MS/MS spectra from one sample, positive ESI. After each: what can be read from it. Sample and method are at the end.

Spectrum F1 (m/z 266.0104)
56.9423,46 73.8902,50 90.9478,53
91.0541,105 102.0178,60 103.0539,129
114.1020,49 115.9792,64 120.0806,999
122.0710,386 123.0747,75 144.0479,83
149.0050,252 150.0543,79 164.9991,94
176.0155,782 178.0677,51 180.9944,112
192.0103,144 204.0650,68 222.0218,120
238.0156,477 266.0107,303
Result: Reads as iron adduct ion (FeC10H12NO4+). Observed at 1.6 min.

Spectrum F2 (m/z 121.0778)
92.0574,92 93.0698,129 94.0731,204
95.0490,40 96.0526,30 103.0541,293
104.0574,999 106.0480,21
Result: Fragments with one fitting formula: 93.0698 C7H9+. Observed at 1.6 min.

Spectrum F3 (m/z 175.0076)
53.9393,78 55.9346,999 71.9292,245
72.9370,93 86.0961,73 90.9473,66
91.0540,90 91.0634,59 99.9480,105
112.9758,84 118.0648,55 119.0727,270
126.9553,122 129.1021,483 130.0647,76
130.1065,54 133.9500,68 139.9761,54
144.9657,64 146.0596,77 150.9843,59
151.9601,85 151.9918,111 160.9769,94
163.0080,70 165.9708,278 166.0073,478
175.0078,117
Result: Reads as iron adduct ion (FeC8H9N+). Observed at 1.6 min.

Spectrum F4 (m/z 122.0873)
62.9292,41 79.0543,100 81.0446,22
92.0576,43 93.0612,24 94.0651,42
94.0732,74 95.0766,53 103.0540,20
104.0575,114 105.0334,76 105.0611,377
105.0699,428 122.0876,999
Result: Ion formula probably C8H10N+. What was isolated is the M+2 isotope of that ion. Observed at 1.7 min.

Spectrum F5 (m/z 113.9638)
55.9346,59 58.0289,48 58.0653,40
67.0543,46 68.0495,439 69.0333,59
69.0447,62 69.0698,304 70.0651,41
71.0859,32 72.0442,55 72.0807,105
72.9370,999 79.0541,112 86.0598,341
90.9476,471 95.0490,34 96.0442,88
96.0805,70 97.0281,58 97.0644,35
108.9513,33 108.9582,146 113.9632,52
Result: Reads as iron adduct ion (FeC2H4NO+). Observed at 1.7 min.

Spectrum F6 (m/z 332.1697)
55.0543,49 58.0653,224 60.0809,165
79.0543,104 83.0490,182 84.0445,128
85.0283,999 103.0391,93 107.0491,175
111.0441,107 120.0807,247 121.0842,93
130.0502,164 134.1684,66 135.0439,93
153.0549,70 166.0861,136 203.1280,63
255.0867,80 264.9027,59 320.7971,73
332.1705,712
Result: Probably CAR 8:2;O3, C15H25NO7, as [M+H]+. Observed at 1.7 min.
Assigned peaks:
332.1705 precursor
255.0867 C12H15O6+
203.1280 C10H19O4+
166.0861 C9H12NO2+
153.0549 C8H9O3+
135.0439 C8H7O2+
130.0502 C5H8NO3+
111.0441 C6H7O2+
107.0491 C7H7O+
103.0391 C4H7O3+
85.0283 C4H5O2+
84.0445 C4H6NO+
83.0490 C5H7O+
79.0543 C6H7+
60.0809 C3H10N+
58.0653 C3H8N+
55.0543 C4H7+

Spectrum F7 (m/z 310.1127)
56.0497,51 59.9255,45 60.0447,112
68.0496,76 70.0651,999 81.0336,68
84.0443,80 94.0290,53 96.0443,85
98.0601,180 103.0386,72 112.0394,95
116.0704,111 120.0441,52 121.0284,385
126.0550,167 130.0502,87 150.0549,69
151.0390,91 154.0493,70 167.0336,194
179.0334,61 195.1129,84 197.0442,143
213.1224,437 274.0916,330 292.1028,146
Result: Likely N-acetylneuraminate, CC(=O)NC1C(O)CC(O)(C(=O)O)OC1C(O)C(O)CO or a close isomer (C11H19NO9, [M+H]+). Likely class: Organooxygen compounds. Observed at 1.8 min.
Assigned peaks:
292.1028 C11H18NO8+
274.0916 C11H16NO7+
197.0442 C9H9O5+
179.0334 C9H7O4+
167.0336 C8H7O4+
154.0493 C7H8NO3+
151.0390 C8H7O3+
150.0549 C8H8NO2+
130.0502 C5H8NO3+
126.0550 C6H8NO2+
121.0284 C7H5O2+
120.0441 C7H6NO+
116.0704 C5H10NO2+
112.0394 C5H6NO2+
103.0386 C4H7O3+
98.0601 C5H8NO+
96.0443 C5H6NO+
94.0290 C5H4NO+
84.0443 C4H6NO+
81.0336 C5H5O+
70.0651 C4H8N+
68.0496 C4H6N+
60.0447 C2H6NO+
56.0497 C3H6N+
Possible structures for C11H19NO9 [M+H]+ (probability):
30% Aceneuramic acid, CC(=O)NC(C(O)CC(=O)C(=O)O)C(O)C(O)C(O)CO
30% N-acetylneuraminate, CC(=O)NC1C(O)CC(O)(C(=O)O)OC1C(O)C(O)CO
7% 9-O-acetylneuraminic acid, CC(=O)OCC(O)C(O)C1OC(O)(C(=O)O)CC(O)C1N
4% CC(=O)NC1C(O)CC(O)(C(=O)O)OC(C(O)CO)C1O
4% CC(=O)NC1C(C(=O)O)OC(C(O)C(O)CO)C(O)C1O
25% not listed

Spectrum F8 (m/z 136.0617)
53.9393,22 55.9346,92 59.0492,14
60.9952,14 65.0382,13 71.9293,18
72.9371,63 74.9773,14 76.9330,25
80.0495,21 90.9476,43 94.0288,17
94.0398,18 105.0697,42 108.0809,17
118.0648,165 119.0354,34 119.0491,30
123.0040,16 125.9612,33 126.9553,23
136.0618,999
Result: Ion formula probably C5H6N5+. Observed at 1.8 min.

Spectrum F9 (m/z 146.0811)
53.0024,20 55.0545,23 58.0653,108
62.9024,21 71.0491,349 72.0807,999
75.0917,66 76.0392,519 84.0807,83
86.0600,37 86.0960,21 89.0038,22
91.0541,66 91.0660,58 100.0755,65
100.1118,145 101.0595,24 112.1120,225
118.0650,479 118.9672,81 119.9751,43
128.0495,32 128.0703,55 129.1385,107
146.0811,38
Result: Tentatively N-Isobutyrylglycine, CC(C)C(=O)NCC(=O)O (C6H11NO3, [M+H]+). Likely class: Carboxylic acids and derivatives. Observed at 1.8 min.
Assigned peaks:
146.0811 precursor
128.0703 C6H10NO2+
100.0755 C5H10NO+
84.0807 C5H10N+
76.0392 C2H6NO2+
72.0807 C4H10N+
71.0491 C4H7O+
58.0653 C3H8N+
Possible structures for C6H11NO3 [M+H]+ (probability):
65% N-Isobutyrylglycine, CC(C)C(=O)NCC(=O)O
7% N-butyrylglycine, CCCC(=O)NCC(=O)O
28% not listed

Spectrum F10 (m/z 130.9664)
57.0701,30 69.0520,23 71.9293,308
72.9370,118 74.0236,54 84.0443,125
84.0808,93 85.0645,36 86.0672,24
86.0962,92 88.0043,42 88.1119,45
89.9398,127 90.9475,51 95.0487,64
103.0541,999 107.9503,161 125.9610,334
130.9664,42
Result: Reads as iron adduct ion (FeC2H5NO2+). Observed at 1.8 min.

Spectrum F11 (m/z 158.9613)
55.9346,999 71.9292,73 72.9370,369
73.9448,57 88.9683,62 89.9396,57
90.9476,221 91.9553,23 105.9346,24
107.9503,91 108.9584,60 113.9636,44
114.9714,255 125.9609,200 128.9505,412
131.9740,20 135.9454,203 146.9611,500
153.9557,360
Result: Likely inorganic or metal-containing ion. Observed at 1.8 min.

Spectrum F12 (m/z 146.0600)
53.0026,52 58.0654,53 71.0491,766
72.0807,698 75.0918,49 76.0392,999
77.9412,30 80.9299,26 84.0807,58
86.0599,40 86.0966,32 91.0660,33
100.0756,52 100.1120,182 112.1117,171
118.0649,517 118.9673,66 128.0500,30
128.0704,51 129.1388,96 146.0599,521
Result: Composition C9H8NO+; not identified further. Much of the strong signal is not assigned to this ion. Observed at 1.9 min.

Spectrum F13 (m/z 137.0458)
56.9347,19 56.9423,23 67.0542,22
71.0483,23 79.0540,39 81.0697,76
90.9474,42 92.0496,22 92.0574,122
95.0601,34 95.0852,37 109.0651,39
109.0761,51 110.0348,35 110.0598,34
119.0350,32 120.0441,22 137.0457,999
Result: Composition C5H5N4O+; not identified further. Observed at 2.0 min.

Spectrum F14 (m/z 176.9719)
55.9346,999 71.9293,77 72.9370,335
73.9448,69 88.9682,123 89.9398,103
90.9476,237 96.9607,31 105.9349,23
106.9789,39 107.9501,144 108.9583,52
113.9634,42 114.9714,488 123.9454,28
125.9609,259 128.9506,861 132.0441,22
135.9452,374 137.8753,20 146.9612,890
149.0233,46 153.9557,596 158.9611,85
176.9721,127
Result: Likely inorganic or metal-containing ion. Observed at 2.0 min.

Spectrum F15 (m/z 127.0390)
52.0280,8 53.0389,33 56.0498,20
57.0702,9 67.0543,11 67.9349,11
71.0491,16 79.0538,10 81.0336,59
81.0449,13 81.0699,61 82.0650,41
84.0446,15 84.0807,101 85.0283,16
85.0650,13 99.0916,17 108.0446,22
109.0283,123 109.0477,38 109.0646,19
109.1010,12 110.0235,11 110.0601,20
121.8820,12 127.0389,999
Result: Losses from the precursor: H2O to 109.0283, C2H2O to 85.0283, CH2O2 to 81.0336, C2H2O3 to 53.0389. Fragments with one fitting formula: 109.0283 C6H5O2+, 85.0283 C4H5O2+, 81.0449 C4H5N2+, 81.0336 C5H5O+, 79.0538 C6H7+, 71.0491 C4H7O+, 67.0543 C5H7+, 53.0389 C4H5+. Observed at 2.0 min.

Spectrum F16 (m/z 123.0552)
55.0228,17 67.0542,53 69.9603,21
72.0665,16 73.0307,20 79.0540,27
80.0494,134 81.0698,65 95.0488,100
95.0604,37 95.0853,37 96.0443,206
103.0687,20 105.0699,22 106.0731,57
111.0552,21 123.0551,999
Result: [M+H]+ of C6H6N2O, probably Nicotinamide, NC(=O)c1cccnc1. Likely class: Pyridines and derivatives. Observed at 2.0 min.
Assigned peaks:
123.0551 precursor
96.0443 C5H6NO+
95.0604 C5H7N2+
80.0494 C5H6N+
67.0542 C5H7+
Possible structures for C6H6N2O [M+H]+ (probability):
85% Nicotinamide, NC(=O)c1cccnc1
5% Isonicotinamide, NC(=O)c1ccncc1
10% not listed

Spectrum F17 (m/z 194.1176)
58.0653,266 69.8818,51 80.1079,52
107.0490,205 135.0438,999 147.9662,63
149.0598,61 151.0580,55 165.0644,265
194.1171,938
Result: Tentatively (4-carboxyphenyl)methyl-trimethylazanium, C[N+](C)(C)Cc1ccc(C(=O)O)cc1 (C11H16NO2, [M]+). Observed at 2.1 min.
Assigned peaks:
194.1171 precursor
149.0598 C9H9O2+
135.0438 C8H7O2+
107.0490 C7H7O+
58.0653 C3H8N+
Possible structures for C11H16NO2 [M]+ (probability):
55% (4-carboxyphenyl)methyl-trimethylazanium, C[N+](C)(C)Cc1ccc(C(=O)O)cc1
6% (3-carboxyphenyl)methyl-trimethylazanium, C[N+](C)(C)Cc1cccc(C(=O)O)c1
39% not listed

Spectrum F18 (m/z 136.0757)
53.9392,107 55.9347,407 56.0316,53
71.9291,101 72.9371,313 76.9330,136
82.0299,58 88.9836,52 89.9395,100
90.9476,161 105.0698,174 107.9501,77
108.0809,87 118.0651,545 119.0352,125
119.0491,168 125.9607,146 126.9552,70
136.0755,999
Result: Composition C8H10NO+; not identified further. Observed at 2.1 min.

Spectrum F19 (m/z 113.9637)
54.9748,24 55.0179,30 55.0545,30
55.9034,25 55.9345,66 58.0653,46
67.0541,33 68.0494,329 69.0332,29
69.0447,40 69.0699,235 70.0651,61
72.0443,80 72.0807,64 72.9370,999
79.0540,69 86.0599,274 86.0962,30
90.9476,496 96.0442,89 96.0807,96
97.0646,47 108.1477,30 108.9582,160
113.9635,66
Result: Reads as iron adduct ion (FeC2H4NO+). Observed at 2.2 min.

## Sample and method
Species: Mus musculus
Instrument: Q Exactive
Material: liver
Extract: 70% methanol
Study: BAAT knockout mouse metabolome
Tags: Mouse, bile acid, BAAT
